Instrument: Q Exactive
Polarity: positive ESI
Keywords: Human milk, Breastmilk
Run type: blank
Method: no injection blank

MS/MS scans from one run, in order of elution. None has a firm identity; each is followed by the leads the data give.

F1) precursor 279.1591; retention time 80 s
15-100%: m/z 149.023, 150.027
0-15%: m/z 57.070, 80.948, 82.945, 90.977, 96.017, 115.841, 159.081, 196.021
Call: [M+H]+ of C16H22O4; a weak lead is O=C1CCC2(CC1)OOC1(O2)C2CC3CC(C2)CC1C3 or something close to it. This scan alone may not settle the call.
Structure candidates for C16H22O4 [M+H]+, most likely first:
O=C1CCC2(CC1)OOC1(O2)C2CC3CC(C2)CC1C3 0.24
Dibutyl phthalate, CCCCOC(=O)c1ccccc1C(=O)OCCCC 0.20
Diisobutyl phthalate, CC(C)COC(=O)c1ccccc1C(=O)OCC(C)C 0.05
none of these 0.51
Annotated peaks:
159.081 = C11H11O+
149.023 = C8H5O3+
57.070 = C4H9+

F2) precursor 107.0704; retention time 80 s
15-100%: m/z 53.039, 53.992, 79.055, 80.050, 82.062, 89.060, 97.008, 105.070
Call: Ion C4H11O3+, likely [M+H]+ of C4H10O3; structure open. Some main peaks are unassigned, so the spectrum may be mixed.

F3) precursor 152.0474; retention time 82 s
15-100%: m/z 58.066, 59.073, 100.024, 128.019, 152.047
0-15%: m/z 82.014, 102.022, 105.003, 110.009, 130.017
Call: Tentative composition C6H11KNO+. This ion alone may not settle the call.
